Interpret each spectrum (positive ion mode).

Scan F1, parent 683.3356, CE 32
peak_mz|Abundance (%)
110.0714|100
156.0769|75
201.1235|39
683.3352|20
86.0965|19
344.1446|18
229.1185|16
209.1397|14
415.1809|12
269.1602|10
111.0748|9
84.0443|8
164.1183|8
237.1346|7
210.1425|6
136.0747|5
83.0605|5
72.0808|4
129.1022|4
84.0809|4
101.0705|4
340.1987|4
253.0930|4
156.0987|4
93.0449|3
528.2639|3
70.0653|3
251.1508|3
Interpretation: C29H47N8O11+; most likely C29H46N8O11 as [M+H]+. No structure assigned. Class: Polypeptides. A better scan would help confirm this. (p = 0.87) The spectrum may be mixed. Eluted at 6.4 min.
Annotated peaks: 72.0808 C4H10N+; 83.0605 C4H7N2+; 84.0443 C4H6NO+; 84.0809 C5H10N+; 86.0965 C5H12N+; 101.0705 C4H9N2O+; 110.0714 C5H8N3+; 129.1022 C6H13N2O+; 156.0769 C6H10N3O2+; 164.1183 C9H14N3+; 201.1235 C9H17N2O3+; 209.1397 C10H17N4O+; 229.1185 C10H17N2O4+; 237.1346 C11H17N4O2+; 683.3352 C29H47N8O11+ (precursor)

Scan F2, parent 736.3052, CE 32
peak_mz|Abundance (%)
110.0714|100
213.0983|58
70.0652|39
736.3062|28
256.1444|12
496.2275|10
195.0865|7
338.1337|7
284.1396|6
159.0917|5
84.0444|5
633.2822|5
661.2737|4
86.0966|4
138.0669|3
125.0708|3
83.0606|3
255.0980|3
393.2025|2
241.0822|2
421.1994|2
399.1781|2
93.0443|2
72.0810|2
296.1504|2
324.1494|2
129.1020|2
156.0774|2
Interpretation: Low-mass fragments fit 159.0917 C10H11N2+, 110.0714 C5H8N3+, 70.0652 C4H8N+. Commonly read as 110.0714 (histidine immonium), 70.0652 (proline immonium), though other structures fit. No formula scored well. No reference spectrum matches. The spectrum may be mixed. Eluted at 6.5 min.

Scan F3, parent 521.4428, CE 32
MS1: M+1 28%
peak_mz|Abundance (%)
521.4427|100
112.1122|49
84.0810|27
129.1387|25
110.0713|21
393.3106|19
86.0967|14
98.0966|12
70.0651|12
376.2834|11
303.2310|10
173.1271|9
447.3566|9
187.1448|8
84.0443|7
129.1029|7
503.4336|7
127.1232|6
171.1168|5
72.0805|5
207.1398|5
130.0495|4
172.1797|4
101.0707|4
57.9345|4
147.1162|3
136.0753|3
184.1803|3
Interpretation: Precursor loses H2O to 503.4336. Tentative formulas, best first: C30H57N4O3+ (88% of fragment height). Top candidate: [M+H]+ of C30H56N4O3. If C30H57N4O3+: main product ions: 503.4336 C30H55N4O2+, 393.3106 C23H41N2O3+, 187.1448 C9H19N2O2+, 184.1803 C10H22N3+, 171.1168 C13H15+, 147.1162 C11H15+, 136.0753 C8H10NO+, 130.0495 C5H8NO3+, 129.1387 C7H17N2+, 129.1029 C6H13N2O+, 127.1232 C7H15N2+, 112.1122 C7H14N+, 110.0713 C5H8N3+, 101.0707 C4H9N2O+, 98.0966 C6H12N+, 86.0967 C5H12N+, 84.0810 C5H10N+, 84.0443 C4H6NO+, 72.0805 C4H10N+, 70.0651 C4H8N+. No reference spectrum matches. Eluted at 6.3 min.

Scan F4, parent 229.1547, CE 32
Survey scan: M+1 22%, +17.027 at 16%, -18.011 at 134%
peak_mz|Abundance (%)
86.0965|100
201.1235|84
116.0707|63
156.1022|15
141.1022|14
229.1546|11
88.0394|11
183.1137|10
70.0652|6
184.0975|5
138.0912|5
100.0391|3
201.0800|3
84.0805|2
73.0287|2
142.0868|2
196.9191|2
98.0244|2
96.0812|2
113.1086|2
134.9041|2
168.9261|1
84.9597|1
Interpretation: C11H21N2O3+; most likely C11H20N2O3 as [M+H]+. No structure assigned. Class: Carboxylic acids and derivatives. (p = 0.76). Eluted at 6.5 min.
Annotated peaks: 70.0652 C4H8N+; 86.0965 C5H12N+; 88.0394 C3H6NO2+; 116.0707 C5H10NO2+; 138.0912 C8H12NO+; 141.1022 C7H13N2O+; 156.1022 C8H14NO2+; 183.1137 C9H15N2O2+; 184.0975 C9H14NO3+; 201.1235 C9H17N2O3+; 229.1546 C11H21N2O3+ (precursor)

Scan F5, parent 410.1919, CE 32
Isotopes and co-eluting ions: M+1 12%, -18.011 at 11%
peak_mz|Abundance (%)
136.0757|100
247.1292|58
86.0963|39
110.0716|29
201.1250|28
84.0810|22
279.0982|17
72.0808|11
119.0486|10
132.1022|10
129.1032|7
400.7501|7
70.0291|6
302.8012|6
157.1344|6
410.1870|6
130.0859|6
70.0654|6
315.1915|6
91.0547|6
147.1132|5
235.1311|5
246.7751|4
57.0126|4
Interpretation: Tentatively Tyr-Ile-Asp, CCC(C)C(NC(=O)C(N)Cc1ccc(O)cc1)C(=O)NC(CC(=O)O)C(=O)O or a related isomer (C19H27N3O7, [M+H]+). (p = 0.52). Eluted at 6.6 min.
Annotated peaks: 70.0291 C3H4NO+; 70.0654 C4H8N+; 72.0808 C4H10N+; 84.0810 C5H10N+; 86.0963 C5H12N+; 91.0547 C7H7+; 110.0716 C5H8N3+; 119.0486 C8H7O+; 129.1032 C6H13N2O+; 130.0859 C6H12NO2+; 132.1022 C6H14NO2+; 136.0757 C8H10NO+; 147.1132 C6H15N2O2+; 157.1344 C8H17N2O+; 247.1292 C10H19N2O5+; 279.0982 C13H15N2O5+

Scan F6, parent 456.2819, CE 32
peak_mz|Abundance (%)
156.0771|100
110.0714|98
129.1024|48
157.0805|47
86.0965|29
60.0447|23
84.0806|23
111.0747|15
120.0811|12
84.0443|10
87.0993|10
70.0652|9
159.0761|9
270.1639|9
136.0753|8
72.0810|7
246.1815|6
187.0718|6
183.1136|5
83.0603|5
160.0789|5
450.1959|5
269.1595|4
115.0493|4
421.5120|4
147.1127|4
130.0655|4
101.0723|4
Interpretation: Low-mass fragments fit 159.0761 C6H11N2O3+, 156.0771 C6H10N3O2+, 129.1024 C6H13N2O+, 120.0811 C8H10N+, 110.0714 C5H8N3+, 86.0965 C5H12N+, 84.0806 C5H10N+, 84.0443 C4H6NO+, 72.0810 C4H10N+, 70.0652 C4H8N+, 60.0447 C2H6NO+. Commonly read as 110.0714 (histidine immonium), 86.0965 (leucine or isoleucine immonium), 84.0806 (lysine or pipecolate immonium), though other structures fit. No formula scored well. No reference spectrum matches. The spectrum may be mixed. Eluted at 6.5 min.

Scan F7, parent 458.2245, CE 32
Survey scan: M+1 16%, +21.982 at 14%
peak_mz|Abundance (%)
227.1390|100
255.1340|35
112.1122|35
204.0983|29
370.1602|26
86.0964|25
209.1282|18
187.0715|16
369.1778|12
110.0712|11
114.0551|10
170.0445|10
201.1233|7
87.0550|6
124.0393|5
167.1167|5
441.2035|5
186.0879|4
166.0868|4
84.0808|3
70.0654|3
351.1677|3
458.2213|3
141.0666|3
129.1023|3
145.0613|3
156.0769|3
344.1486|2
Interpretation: C19H32N5O8+; most likely C19H31N5O8 as [M+H]+. No structure assigned. (p = 0.81). Eluted at 6.6 min.
Annotated peaks: 86.0964 C5H12N+; 87.0550 C3H7N2O+; 110.0712 C5H8N3+; 112.1122 C7H14N+; 114.0551 C5H8NO2+; 124.0393 C6H6NO2+; 166.0868 C9H12NO2+; 170.0445 C7H8NO4+; 186.0879 C7H12N3O3+; 187.0715 C7H11N2O4+; 201.1233 C9H17N2O3+; 204.0983 C7H14N3O4+; 209.1282 C11H17N2O2+; 227.1390 C11H19N2O3+; 255.1340 C12H19N2O4+; 369.1778 C16H25N4O6+; 370.1602 C16H24N3O7+; 458.2213 C19H32N5O8+ (precursor)

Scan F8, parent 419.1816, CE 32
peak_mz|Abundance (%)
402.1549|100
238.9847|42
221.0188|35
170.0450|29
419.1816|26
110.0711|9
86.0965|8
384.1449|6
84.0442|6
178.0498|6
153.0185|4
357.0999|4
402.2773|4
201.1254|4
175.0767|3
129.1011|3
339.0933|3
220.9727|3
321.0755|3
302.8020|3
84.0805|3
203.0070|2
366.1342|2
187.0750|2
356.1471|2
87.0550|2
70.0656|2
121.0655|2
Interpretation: Precursor loses NH3 to 402.1549. Low-mass fragments fit 170.0450 C7H8NO4+, 110.0711 C5H8N3+, 86.0965 C5H12N+, 84.0442 C4H6NO+. No formula scored well. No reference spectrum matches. The spectrum may be mixed. Eluted at 6.4 min.

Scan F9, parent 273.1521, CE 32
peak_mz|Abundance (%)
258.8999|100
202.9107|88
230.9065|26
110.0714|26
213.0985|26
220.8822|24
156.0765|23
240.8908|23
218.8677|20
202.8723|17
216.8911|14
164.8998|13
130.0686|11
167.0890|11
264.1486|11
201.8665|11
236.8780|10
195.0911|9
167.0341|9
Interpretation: No formula scored well. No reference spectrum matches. Eluted at 6.5 min.

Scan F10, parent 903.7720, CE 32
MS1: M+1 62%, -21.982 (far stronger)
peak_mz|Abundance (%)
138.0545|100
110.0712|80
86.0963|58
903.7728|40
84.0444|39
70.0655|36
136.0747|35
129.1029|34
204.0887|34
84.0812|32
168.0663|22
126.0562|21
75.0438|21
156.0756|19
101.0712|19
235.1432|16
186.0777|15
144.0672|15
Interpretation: Low-mass fragments fit 168.0663 C8H10NO3+, 129.1029 C6H13N2O+, 110.0712 C5H8N3+, 101.0712 C4H9N2O+, 86.0963 C5H12N+, 84.0812 C5H10N+, 84.0444 C4H6NO+, 75.0438 C3H7O2+, 70.0655 C4H8N+. Commonly read as 110.0712 (histidine immonium), 86.0963 (leucine or isoleucine immonium), 84.0812 (lysine or pipecolate immonium), though other structures fit. No formula scored well. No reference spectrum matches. Eluted at 6.3 min.

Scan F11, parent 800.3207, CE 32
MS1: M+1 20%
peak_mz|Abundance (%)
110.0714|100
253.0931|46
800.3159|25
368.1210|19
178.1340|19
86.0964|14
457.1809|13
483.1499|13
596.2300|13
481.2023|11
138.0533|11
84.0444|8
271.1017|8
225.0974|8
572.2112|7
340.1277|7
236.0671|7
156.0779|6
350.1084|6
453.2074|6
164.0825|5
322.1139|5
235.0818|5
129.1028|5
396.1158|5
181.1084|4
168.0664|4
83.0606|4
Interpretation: Low-mass fragments fit 129.1028 C6H13N2O+, 110.0714 C5H8N3+, 86.0964 C5H12N+, 84.0444 C4H6NO+. Commonly read as 110.0714 (histidine immonium), though other structures fit. No formula scored well. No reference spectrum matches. Eluted at 6.4 min.

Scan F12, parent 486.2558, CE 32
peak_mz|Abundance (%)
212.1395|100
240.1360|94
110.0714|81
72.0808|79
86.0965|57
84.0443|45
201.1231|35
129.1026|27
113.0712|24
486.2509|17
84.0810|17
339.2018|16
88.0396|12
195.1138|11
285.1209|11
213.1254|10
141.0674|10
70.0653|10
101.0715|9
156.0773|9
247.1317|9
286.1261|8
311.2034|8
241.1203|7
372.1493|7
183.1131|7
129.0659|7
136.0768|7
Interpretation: Tentative composition C21H36N5O8+. This spectrum alone may not be enough to confirm it. (p = 0.76) The spectrum may be mixed. Eluted at 6.4 min.
Annotated peaks: 70.0653 C4H8N+; 72.0808 C4H10N+; 84.0443 C4H6NO+; 84.0810 C5H10N+; 86.0965 C5H12N+; 88.0396 C3H6NO2+; 101.0715 C4H9N2O+; 110.0714 C5H8N3+; 113.0712 C5H9N2O+; 129.0659 C5H9N2O2+; 129.1026 C6H13N2O+; 136.0768 C8H10NO+; 156.0773 C6H10N3O2+; 183.1131 C9H15N2O2+; 195.1138 C10H15N2O2+; 201.1231 C9H17N2O3+; 212.1395 C10H18N3O2+; 213.1254 C13H15N3+•; 240.1360 C13H20O4+•; 285.1209 C13H19NO6+•; 486.2509 C21H36N5O8+ (precursor)

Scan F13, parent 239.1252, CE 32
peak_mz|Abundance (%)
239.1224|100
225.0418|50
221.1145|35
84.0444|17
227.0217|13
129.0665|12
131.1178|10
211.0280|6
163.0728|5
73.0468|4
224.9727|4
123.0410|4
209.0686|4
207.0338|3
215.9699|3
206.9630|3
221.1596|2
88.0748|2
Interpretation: Reads as siloxane background ion. A better scan would help confirm this. (p = 0.93) The spectrum may be mixed. Eluted at 6.6 min.

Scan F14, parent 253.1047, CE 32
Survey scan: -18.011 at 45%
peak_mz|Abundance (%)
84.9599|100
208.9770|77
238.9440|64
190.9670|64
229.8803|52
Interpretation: Reads as inorganic or metal-containing ion. (p = 0.80). Eluted at 6.5 min.

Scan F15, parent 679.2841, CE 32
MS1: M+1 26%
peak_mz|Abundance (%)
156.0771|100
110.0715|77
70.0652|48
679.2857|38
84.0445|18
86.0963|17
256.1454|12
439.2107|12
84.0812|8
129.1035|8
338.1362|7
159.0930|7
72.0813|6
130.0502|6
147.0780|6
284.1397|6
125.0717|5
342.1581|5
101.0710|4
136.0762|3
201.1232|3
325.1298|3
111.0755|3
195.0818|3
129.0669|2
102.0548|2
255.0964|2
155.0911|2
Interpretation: Low-mass fragments fit 156.0771 C6H10N3O2+, 130.0502 C5H8NO3+, 110.0715 C5H8N3+, 86.0963 C5H12N+, 84.0812 C5H10N+, 84.0445 C4H6NO+, 72.0813 C4H10N+, 70.0652 C4H8N+. Commonly read as 110.0715 (histidine immonium), 86.0963 (leucine or isoleucine immonium), 84.0445 (glutamate or glutamine fragment), though other structures fit. No formula scored well. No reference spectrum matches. Eluted at 6.6 min.

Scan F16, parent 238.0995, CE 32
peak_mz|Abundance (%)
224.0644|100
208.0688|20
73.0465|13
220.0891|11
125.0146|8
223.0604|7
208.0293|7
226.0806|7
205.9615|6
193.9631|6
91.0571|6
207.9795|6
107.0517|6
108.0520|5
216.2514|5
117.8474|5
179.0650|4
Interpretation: Ion formula C13H17ClNO+; adduct and structure open. A better scan would help confirm this. The spectrum may be mixed. Eluted at 6.5 min.

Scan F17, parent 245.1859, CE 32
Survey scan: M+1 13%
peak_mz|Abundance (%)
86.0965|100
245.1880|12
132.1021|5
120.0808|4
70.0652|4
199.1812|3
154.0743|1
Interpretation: Tentatively H-Leu-Ile-OH, CCC(C)C(NC(=O)C(N)CC(C)C)C(=O)O or a related isomer (C12H24N2O3, [M+H]+). (p = 0.56). Eluted at 6.4 min.
Annotated peaks: 86.0965 C5H12N+; 120.0808 C8H10N+; 132.1021 C6H14NO2+; 245.1880 C12H25N2O3+ (precursor)

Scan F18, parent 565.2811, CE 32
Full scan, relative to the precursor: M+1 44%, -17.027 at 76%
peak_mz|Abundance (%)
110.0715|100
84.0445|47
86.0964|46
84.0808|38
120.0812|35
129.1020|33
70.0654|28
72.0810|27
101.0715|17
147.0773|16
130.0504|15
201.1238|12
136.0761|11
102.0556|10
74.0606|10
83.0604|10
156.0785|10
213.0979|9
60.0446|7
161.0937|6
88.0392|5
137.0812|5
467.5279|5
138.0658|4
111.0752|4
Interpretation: Low-mass fragments fit 136.0761 C8H10NO+, 130.0504 C5H8NO3+, 129.1020 C6H13N2O+, 120.0812 C8H10N+, 110.0715 C5H8N3+, 102.0556 C4H8NO2+, 101.0715 C4H9N2O+, 88.0392 C3H6NO2+, 86.0964 C5H12N+, 84.0808 C5H10N+, 84.0445 C4H6NO+, 83.0604 C4H7N2+, 74.0606 C3H8NO+, 72.0810 C4H10N+, 70.0654 C4H8N+, 60.0446 C2H6NO+. Commonly read as 120.0812 (phenylalanine immonium), 110.0715 (histidine immonium), 86.0964 (leucine or isoleucine immonium), though other structures fit. Tentative formulas, best first: C34H37N4O4+ (93% of fragment height). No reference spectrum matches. Eluted at 6.5 min.

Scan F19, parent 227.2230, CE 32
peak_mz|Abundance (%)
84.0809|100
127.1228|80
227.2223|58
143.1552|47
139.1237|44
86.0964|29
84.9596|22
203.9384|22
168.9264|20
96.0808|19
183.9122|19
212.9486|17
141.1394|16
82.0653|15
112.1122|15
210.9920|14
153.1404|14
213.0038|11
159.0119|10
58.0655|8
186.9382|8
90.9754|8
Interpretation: Tentative composition C12H27N4+. (p = 0.66). Eluted at 6.4 min.
Possible structures for C12H26N4 [M+H]+ (probability): 1,5,9,13-tetrazacyclohexadec-13-ene, C1=NCCCNCCCNCCCNCC1: 0.24; 1,5,8,12-tetrazabicyclo[10.2.2]hexadecane, C1CNCCNCCCN2CCN(C1)CC2: 0.10; 1,4,8,11-tetrazabicyclo[6.6.2]hexadecane, C1CNCCN2CCCNCCN(C1)CC2: 0.06; none of these: 0.60
Annotated peaks: 58.0655 C3H8N+; 82.0653 C5H8N+; 84.0809 C5H10N+; 86.0964 C5H12N+; 96.0808 C6H10N+; 112.1122 C7H14N+; 127.1228 C7H15N2+; 139.1237 C8H15N2+; 141.1394 C8H17N2+; 143.1552 C8H19N2+; 227.2223 C12H27N4+ (precursor)

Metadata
Organism or sample type: Homo sapiens
Mass spectrometer: Thermo Q Exactive HF-X Orbitrap
Clinical group: low semen quality
Material: seminal plasma
Birth outcome: Live birth
This injection: seminal quality: LSQ; chromatography: Reversed phase; Acquity UPLC HSS T3 C18 (100 x 2.1mm, 1.8um)
Project: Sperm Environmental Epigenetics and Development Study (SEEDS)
